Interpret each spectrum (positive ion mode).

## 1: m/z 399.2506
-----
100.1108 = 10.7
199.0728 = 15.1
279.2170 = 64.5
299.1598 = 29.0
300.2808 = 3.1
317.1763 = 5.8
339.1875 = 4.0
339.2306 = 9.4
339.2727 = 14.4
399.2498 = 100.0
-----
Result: Best ion formula, uncertain: C18H40O7P+. Retention 132 s.

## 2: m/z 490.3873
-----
83.0866 = 8.4 "C6H11+"
100.1123 = 100.0 "C6H14N+"
149.0213 = 6.8
310.1683 = 46.7
370.1914 = 13.2
430.2570 = 16.8
455.3135 = 6.0
455.3411 = 8.6
472.4157 = 9.5
473.3607 = 13.3 "C30H49O4+"
-----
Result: Best ion formula, uncertain: C30H52NO4+. This scan alone may not settle the call. Estimated probability 0.83. Retention 132 s.

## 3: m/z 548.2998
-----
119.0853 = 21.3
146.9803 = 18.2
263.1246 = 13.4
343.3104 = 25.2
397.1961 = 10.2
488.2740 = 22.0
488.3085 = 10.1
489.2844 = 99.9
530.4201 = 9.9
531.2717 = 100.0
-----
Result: Best ion formula, uncertain: C33H42NO6+. This scan alone may not settle the call. Retention 133 s.

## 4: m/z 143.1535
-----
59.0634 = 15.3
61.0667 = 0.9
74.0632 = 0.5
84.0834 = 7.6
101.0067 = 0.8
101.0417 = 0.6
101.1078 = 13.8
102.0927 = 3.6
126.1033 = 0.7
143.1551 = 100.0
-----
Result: Best ion formula, uncertain: C8H19N2+. This scan alone may not settle the call. Retention 134 s.

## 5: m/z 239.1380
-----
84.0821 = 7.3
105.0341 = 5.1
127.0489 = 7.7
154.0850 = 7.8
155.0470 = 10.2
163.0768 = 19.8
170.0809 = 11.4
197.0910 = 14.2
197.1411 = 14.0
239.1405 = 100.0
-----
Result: Precursor loses C3H6 to 197.0910. Retention 134 s.

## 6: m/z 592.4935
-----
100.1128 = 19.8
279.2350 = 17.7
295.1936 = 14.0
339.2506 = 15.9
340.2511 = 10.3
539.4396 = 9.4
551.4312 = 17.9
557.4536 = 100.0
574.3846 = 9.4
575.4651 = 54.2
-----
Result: Best ion formula, uncertain: C36H66NO5+. This scan alone may not settle the call. Retention 136 s.

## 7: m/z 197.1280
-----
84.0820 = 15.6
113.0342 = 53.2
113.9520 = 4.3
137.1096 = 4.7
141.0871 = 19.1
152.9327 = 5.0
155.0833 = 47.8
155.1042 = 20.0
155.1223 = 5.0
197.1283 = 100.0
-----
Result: Best ion formula, uncertain: C10H17N2O2+. This scan alone may not settle the call. Retention 137 s.

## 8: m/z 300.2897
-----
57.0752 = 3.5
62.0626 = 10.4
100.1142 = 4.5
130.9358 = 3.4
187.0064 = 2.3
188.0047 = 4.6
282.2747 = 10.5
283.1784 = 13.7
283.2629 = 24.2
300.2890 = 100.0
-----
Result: Ion formula C18H38NO2+; adduct and structure open. Retention 137 s.

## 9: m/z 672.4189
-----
100.1117 = 1.4 "C6H14N+"
184.0711 = 1.9
465.2360 = 4.7
489.3524 = 16.6 "C30H50O3P+"
568.3286 = 1.8
568.3481 = 1.5
613.3462 = 24.0 "C30H55NaO9P+"
614.1841 = 1.8
655.4919 = 5.3
672.4174 = 100.0 "C33H64NNaO9P+ precursor"
-----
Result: Best ion formula, uncertain: C33H64NNaO9P+. Estimated probability 0.65. Retention 139 s.

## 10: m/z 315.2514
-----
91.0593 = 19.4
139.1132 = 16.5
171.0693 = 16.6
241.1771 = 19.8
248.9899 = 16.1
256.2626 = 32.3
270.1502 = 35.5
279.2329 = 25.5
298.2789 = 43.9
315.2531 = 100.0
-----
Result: Best ion formula, uncertain: C18H35O4+. This scan alone may not settle the call. Retention 139 s.

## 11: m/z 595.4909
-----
279.2328 = 9.0 "C18H31O2+"
316.2007 = 11.1
391.3557 = 14.0 "C26H47O2+"
405.3711 = 11.3 "C27H49O2+"
435.3478 = 16.4 "C27H47O4+"
559.4702 = 45.9 "C36H63O4+"
560.4750 = 32.6
577.4808 = 100.0 "C36H65O5+"
578.4875 = 11.8
595.4886 = 94.0 "C36H67O6+ precursor"
-----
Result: C36H67O6+; most likely C36H66O6 as [M+H]+. No structure assigned. Estimated probability 0.87. Retention 145 s.

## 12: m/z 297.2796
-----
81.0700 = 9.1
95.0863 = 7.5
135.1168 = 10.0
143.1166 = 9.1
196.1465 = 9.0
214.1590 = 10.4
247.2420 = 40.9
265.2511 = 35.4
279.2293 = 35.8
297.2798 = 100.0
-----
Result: Ion formula C19H37O2+; adduct and structure open. This scan alone may not settle the call. Retention 147 s.

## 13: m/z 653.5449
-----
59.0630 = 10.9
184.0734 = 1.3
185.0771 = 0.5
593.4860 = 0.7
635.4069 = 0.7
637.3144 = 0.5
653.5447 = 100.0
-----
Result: Best ion formula, uncertain: C38H73N2O6+. Another ion of the same compound would help confirm this. Retention 154 s.

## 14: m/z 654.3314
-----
525.1786 = 8.5 "C25H35O8P2+"
581.2407 = 35.1 "C29H43O8P2+"
637.3041 = 100.0 "C33H51O8P2+"
654.3296 = 23.9 "C33H54NO8P2+ precursor"
-----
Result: Tentatively CC(C)(C)c1ccc(OP2(=O)OCC3(CO2)COP(=O)(Oc2ccc(C(C)(C)C)cc2C(C)(C)C)OC3)c(C(C)(C)C)c1 (C33H50O8P2, [M+NH4]+). Estimated probability 0.63. Retention 154 s.
Ranked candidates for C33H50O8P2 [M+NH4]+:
  0.63 CC(C)(C)c1ccc(OP2(=O)OCC3(CO2)COP(=O)(Oc2ccc(C(C)(C)C)cc2C(C)(C)C)OC3)c(C(C)(C)C)c1
  0.37 other

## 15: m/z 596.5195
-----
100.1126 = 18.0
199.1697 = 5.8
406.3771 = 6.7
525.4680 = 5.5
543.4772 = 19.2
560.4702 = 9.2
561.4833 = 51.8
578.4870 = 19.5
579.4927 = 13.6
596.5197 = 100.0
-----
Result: Precursor loses NH3 to 579.4927, H2O + NH3 to 561.4833. By mass alone: 100.1126 C6H14N+. Retention 156 s.

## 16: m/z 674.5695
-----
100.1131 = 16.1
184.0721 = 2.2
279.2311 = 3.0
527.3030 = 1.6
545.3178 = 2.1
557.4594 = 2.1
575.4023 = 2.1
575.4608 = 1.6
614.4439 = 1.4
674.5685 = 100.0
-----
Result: By mass alone: 100.1131 C6H14N+. Candidate ion formulas, none certain: C42H76NO5+ (score 0.29, explains 45%). Retention 156 s.

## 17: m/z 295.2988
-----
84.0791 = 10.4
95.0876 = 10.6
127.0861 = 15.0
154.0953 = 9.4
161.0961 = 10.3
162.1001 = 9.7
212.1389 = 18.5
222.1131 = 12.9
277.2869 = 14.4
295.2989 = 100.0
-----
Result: Not annotated. Retention 157 s.

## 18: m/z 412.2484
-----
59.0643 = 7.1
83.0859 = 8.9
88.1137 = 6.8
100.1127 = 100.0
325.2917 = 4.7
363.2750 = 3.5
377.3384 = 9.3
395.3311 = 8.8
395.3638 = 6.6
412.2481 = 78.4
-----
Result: By mass alone: 100.1127 C6H14N+, 83.0859 C6H11+. Candidate ion formulas, none certain: C25H34NO4+ (score 0.20, explains 36%). Retention 158 s.

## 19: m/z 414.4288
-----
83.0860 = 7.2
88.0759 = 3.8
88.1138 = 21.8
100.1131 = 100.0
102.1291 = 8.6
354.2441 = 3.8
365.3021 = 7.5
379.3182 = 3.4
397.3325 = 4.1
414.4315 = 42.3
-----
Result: By mass alone: 100.1131 C6H14N+, 83.0860 C6H11+. Candidate ion formulas, none certain: C26H56NO2+ (score 0.14, explains 30%). Retention 158 s.

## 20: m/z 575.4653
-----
279.2297 = 4.8
389.3417 = 9.3 "C26H45O2+"
403.3598 = 18.3 "C27H47O2+"
461.3509 = 5.6
475.3745 = 6.5
515.2411 = 5.0
539.4379 = 8.7
543.4039 = 4.7
557.4559 = 52.4 "C36H61O4+"
575.4655 = 100.0 "C36H63O5+ precursor"
-----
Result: Best ion formula, uncertain: C36H63O5+. Estimated probability 0.78. Retention 158 s.

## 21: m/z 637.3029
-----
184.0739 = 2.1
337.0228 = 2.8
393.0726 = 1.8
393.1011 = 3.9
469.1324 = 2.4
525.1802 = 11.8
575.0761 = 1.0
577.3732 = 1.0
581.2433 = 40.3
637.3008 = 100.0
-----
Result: Precursor loses C4H8 to 581.2433. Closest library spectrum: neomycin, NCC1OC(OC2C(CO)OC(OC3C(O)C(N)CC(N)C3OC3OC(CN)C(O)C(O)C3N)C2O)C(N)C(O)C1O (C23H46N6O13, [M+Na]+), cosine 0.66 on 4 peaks; too weak to name it. Retention 159 s.

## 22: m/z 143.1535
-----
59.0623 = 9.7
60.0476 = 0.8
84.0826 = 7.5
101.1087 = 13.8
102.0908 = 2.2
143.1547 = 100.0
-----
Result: Best ion formula, uncertain: C8H19N2+. The call may need more than this one scan. Retention 160 s.

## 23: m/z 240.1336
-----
85.0408 = 25.5 "C3H5N2O+"
113.0716 = 5.0 "C5H9N2O+"
127.0863 = 56.4 "C6H11N2O+"
156.0686 = 9.2 "C10H8N2+•"
156.1153 = 6.2
198.0893 = 9.2
198.1249 = 7.7 "C9H16N3O2+"
198.1653 = 4.4
223.1124 = 5.5
240.1344 = 100.0 "C11H18N3O3+ precursor"
-----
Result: Best ion formula, uncertain: C11H18N3O3+. Estimated probability 0.59. Retention 160 s.

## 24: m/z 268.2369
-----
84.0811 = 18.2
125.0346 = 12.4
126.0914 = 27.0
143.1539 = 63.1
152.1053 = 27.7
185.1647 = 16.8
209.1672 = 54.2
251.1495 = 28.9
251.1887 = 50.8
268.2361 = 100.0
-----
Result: By mass alone: 143.1539 C8H19N2+, 84.0811 C5H10N+. Often a marker: 84.0811 (lysine or pipecolate immonium); isomers are possible. Retention 160 s.

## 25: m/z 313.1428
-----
91.0550 = 86.1 "C7H7+"
100.1137 = 16.2
149.0234 = 100.0 "C8H5O3+"
205.0863 = 40.9 "C12H13O3+"
214.1406 = 6.8
229.1357 = 4.7
239.0702 = 8.4 "C15H11O3+"
271.9428 = 5.1
295.2995 = 23.6
313.1429 = 54.7 "C19H21O4+ precursor"
-----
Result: [M+H]+ of C19H20O4; probably Benzyl butyl phthalate, CCCCOC(=O)c1ccccc1C(=O)OCc1ccccc1 or a near isomer. This scan alone may not settle the call. Estimated probability 0.80. Retention 161 s.
Ranked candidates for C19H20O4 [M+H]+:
  0.80 Benzyl butyl phthalate, CCCCOC(=O)c1ccccc1C(=O)OCc1ccccc1
  0.20 other

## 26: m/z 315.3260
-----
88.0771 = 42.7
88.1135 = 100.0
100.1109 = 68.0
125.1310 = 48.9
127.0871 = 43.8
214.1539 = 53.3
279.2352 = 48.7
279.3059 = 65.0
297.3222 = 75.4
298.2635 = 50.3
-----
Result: Precursor loses 2 H2O to 279.3059. Retention 161 s.

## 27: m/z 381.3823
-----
83.0865 = 10.1 "C6H11+"
84.0807 = 3.5
100.1131 = 100.0 "C6H14N+"
195.1229 = 6.8
211.1566 = 3.0
260.9572 = 7.4
321.2122 = 59.5
323.2104 = 7.4
363.3188 = 5.9
381.3825 = 38.4 "C24H49N2O+ precursor"
-----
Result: Tentatively the lipid FA 18:1 amide of 1,6-hexanediamine (C24H48N2O, [M+H]+). Estimated probability 0.53. Retention 161 s.

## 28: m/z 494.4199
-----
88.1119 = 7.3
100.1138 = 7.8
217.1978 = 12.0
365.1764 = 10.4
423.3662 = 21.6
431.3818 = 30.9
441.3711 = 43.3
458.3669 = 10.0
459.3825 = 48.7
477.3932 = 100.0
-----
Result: Precursor loses NH3 to 477.3932, H2O + NH3 to 459.3825. Candidate ion formulas, none certain: C30H56NO4+ (score 0.83, explains 40%). If C30H56NO4+: main product ions: 477.3932 C30H53O4+, 459.3825 C30H51O3+, 441.3711 C30H49O2+. Retention 161 s.

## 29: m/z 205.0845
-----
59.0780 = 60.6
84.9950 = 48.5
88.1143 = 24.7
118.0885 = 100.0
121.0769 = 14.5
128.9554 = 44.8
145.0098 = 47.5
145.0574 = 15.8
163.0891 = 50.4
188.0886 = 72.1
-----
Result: Best ion formula, uncertain: C12H13O3+. This scan alone may not settle the call. Retention 163 s.

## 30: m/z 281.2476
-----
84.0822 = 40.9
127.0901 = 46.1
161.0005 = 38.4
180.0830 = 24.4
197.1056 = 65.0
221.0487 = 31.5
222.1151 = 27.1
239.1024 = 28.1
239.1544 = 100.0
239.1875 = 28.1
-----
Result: No annotation. Retention 163 s.

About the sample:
Run type: pooled QC
Method: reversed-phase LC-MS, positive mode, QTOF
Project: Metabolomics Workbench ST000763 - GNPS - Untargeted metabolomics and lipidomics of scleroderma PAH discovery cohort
